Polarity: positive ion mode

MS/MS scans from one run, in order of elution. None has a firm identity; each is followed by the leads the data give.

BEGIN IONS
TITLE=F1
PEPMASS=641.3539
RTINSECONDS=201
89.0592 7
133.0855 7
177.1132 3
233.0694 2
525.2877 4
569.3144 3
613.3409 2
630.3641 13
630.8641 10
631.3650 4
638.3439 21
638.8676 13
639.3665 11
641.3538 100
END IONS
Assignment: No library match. Formula: undetermined. Fragments with one fitting formula: 133.0855 C6H13O3+, 89.0592 C4H9O2+.

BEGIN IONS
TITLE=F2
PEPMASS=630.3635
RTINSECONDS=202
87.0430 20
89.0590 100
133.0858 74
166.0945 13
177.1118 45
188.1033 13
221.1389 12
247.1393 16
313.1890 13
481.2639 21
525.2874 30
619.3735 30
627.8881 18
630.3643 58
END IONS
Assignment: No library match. Formula: undetermined. Fragments with one fitting formula: 133.0858 C6H13O3+, 89.0590 C4H9O2+, 87.0430 C4H7O2+.

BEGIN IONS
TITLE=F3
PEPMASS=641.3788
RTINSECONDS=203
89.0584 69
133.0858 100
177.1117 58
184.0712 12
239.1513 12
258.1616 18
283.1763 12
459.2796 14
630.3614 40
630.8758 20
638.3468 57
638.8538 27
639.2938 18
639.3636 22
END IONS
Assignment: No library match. Formula: undetermined. Fragments with one fitting formula: 133.0858 C6H13O3+.

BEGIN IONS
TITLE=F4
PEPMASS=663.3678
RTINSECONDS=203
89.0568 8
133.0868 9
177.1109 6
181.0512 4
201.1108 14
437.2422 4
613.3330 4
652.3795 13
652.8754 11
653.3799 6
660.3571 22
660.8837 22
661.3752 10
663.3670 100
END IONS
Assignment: Best ion formula, uncertain: C34H56NaO11+. Another ion of the same compound would help confirm this.

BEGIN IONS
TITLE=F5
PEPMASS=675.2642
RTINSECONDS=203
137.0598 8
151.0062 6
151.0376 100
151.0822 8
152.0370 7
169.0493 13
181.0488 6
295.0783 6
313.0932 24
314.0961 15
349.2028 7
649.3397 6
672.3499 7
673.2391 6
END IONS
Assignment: Best ion formula, uncertain: C34H43O14+. This scan alone may not settle the call.
Peaks:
  137.0598 C8H9O2+
  151.0376 C8H7O3+
  169.0493 C8H9O4+
  181.0488 C9H9O4+
Ranked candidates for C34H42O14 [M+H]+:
  COc1cc(CC(CO)C(CO)Cc2ccc(OC3OC(COC(=O)c4ccc(O)c(OC)c4)C(O)C(O)C3O)c(OC)c2)ccc1O (15%)
  not listed (85%)

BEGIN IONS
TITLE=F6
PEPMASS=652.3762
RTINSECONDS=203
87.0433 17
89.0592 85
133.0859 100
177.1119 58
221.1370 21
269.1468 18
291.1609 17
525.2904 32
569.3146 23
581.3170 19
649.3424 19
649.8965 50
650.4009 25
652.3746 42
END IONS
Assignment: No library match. Formula: undetermined. Fragments with one fitting formula: 133.0859 C6H13O3+, 89.0592 C4H9O2+, 87.0433 C4H7O2+.

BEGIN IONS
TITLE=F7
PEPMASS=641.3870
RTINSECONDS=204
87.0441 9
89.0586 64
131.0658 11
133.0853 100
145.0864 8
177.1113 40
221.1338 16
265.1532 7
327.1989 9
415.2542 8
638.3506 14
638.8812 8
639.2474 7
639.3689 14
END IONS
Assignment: Best ion formula, uncertain: C34H57O11+. This scan alone may not settle the call.
Peaks:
  87.0441 C4H7O2+
  89.0586 C4H9O2+
  133.0853 C6H13O3+
  177.1113 C8H17O4+
  327.1989 C14H31O8+

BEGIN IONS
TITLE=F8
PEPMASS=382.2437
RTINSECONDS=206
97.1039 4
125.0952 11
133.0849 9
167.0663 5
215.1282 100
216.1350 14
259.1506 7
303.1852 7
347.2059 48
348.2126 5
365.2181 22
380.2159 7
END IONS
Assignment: Likely formula C17H32O8 ([M+NH4]+, ion C17H36NO8+). Some main peaks are unassigned, so the spectrum may be mixed.

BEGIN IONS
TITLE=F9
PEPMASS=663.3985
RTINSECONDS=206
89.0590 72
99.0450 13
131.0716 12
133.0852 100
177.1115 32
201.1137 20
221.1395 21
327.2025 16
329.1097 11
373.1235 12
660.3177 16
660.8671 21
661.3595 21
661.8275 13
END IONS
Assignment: [M+H]+ of C30H62O13S; a weak lead is CCCCCCCCCCCCOCCOCCOCCOCCOCCOCCOCCOCCOCCOS(=O)(=O)O or something close to it. This scan alone may not settle the call.
Peaks:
  89.0590 C4H9O2+
  133.0852 C6H13O3+
  177.1115 C8H17O4+
Ranked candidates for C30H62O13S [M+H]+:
  CCCCCCCCCCCCOCCOCCOCCOCCOCCOCCOCCOCCOCCOS(=O)(=O)O (65%)
  not listed (35%)

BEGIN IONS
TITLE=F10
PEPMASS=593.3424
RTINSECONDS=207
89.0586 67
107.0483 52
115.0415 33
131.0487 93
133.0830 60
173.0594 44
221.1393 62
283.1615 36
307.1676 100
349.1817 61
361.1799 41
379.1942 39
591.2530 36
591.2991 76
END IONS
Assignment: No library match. Formula: undetermined. Fragments with one fitting formula: 89.0586 C4H9O2+.

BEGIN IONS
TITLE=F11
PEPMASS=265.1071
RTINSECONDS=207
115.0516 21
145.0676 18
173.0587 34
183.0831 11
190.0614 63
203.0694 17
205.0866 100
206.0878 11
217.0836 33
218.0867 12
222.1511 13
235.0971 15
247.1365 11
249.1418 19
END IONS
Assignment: Best ion formula, uncertain: C14H17O5+.

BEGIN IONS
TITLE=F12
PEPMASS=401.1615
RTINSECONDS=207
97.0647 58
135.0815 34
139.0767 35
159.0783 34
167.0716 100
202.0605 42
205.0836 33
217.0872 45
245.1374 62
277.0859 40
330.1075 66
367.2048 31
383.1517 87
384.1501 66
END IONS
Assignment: Best ion formula, uncertain: C22H25O7+. This scan alone may not settle the call.

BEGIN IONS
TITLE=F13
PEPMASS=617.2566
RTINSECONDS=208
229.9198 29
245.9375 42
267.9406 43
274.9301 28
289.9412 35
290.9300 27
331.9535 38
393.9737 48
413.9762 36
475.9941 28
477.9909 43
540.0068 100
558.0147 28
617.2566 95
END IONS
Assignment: Best ion formula, uncertain: C30H42NaO12+. This scan alone may not settle the call. Some main peaks are unassigned, so the spectrum may be mixed.

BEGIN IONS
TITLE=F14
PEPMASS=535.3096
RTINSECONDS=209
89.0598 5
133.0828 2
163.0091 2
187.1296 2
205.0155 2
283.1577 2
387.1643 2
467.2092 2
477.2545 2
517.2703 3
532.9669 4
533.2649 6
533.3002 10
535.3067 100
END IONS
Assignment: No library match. Formula: undetermined. Fragments with one fitting formula: 89.0598 C4H9O2+.

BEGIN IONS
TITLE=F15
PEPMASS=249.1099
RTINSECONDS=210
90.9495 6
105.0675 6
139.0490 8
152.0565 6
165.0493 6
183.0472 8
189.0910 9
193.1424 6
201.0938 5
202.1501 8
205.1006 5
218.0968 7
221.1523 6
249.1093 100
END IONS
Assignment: Best ion formula, uncertain: C12H18NaO4+. This scan alone may not settle the call.
